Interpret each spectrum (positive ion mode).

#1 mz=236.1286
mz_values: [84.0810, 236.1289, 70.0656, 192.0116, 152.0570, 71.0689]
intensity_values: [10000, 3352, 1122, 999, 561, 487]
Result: C13H18NO3+; most likely C13H17NO3 as [M+H]+. No structure assigned. It comes off at 1.9 min.
Peak formulas, by exact mass: 70.0656 C4H8N+ | 84.0810 C5H10N+ | 236.1289 precursor

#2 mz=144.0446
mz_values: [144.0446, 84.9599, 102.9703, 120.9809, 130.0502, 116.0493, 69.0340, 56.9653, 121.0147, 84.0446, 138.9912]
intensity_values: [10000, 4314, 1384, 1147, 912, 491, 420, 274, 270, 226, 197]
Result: Best ion formula, uncertain: C9H6NO+. It comes off at 2.0 min.

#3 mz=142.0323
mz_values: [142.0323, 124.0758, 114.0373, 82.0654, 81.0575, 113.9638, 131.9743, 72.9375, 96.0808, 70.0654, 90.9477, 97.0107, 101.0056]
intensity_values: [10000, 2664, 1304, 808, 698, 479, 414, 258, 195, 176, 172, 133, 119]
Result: Mass differences fit CO to 114.0373. Low-mass fragments fit 82.0654 C5H8N+, 70.0654 C4H8N+. It comes off at 2.3 min.

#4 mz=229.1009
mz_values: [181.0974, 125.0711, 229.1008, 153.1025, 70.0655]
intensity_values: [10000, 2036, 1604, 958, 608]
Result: [M+H]+ of C10H16N2O2S; a weak lead is cyclo(methionylpropyl), CSCCC1NC(=O)C2CCCN2C1=O or something close to it. It comes off at 1.7 min.
Peak formulas, by exact mass: 70.0655 C4H8N+ | 125.0711 C6H9N2O+ | 153.1025 C8H13N2O+ (C2H4OS lost) | 181.0974 C9H13N2O2+ (CH4S lost) | 229.1008 precursor
Possible structures for C10H16N2O2S [M+H]+ (probability): cyclo(methionylpropyl), CSCCC1NC(=O)C2CCCN2C1=O (60%) | not listed (40%)

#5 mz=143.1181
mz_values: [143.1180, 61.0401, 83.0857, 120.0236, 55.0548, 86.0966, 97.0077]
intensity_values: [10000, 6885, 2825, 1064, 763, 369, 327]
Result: C7H15N2O+; most likely C7H14N2O as [M+H]+. No structure assigned. It comes off at 2.2 min.
Peak formulas, by exact mass: 55.0548 C4H7+ (C3H8N2O lost) | 83.0857 C6H11+ (CH4N2O lost) | 86.0966 C5H12N+ (C2H3NO lost) | 143.1180 precursor
Possible structures for C7H14N2O [M+H]+ (probability): cyclohexylurea, NC(=O)NC1CCCCC1 (23%) | N-cyclohexyl-N-methylnitrous amide, CN(N=O)C1CCCCC1 (5%) | N-(cyclohexylamino)formamide, O=CNNC1CCCCC1 (3%) | not listed (69%)

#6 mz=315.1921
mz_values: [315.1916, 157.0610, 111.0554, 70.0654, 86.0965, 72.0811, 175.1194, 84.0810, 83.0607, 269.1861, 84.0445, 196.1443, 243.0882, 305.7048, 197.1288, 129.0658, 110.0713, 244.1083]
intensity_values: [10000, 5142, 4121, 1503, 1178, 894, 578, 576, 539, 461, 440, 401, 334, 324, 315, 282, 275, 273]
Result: Low-mass fragments fit 157.0610 C6H9N2O3+, 129.0658 C5H9N2O2+, 111.0554 C5H7N2O+, 110.0713 C5H8N3+, 86.0965 C5H12N+, 84.0810 C5H10N+, 84.0445 C4H6NO+, 83.0607 C4H7N2+, 72.0811 C4H10N+, 70.0654 C4H8N+. It comes off at 2.2 min.

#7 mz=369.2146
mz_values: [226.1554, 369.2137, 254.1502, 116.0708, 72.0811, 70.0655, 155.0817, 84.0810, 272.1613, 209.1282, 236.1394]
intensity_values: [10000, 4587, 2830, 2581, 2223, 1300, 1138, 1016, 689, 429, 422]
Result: Best ion formula, uncertain: C17H29N4O5+. It comes off at 2.1 min.
Peak formulas, by exact mass: 70.0655 C4H8N+ | 72.0811 C4H10N+ | 84.0810 C5H10N+ | 116.0708 C5H10NO2+ | 155.0817 C7H11N2O2+ | 209.1282 C11H17N2O2+ | 226.1554 C11H20N3O2+ | 236.1394 C12H18N3O2+ | 254.1502 C12H20N3O3+ | 272.1613 C12H22N3O4+ (C5H7NO lost) | 369.2137 precursor

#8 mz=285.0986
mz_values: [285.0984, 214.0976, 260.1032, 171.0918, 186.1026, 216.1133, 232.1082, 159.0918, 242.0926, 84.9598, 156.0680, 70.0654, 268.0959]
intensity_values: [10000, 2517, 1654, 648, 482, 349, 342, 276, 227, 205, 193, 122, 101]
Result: Best ion formula, uncertain: C14H13N4O3+. This ion alone may not settle the call. It comes off at 2.4 min.
Peak formulas, by exact mass: 70.0654 C4H8N+ | 159.0918 C10H11N2+ | 171.0918 C11H11N2+ | 186.1026 C11H12N3+ (C3HNO3 lost) | 214.0976 C12H12N3O+ (C2HNO2 lost) | 242.0926 C13H12N3O2+ (HNCO lost) | 285.0984 precursor

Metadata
Organism listed for the study: Bacteria
Acquired on: Q Exactive
Study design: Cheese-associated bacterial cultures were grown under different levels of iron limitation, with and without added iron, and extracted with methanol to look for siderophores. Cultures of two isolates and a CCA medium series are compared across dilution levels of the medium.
Treatment: iron added
Strain: JB182
Project: Cheese culture extracts 20190516
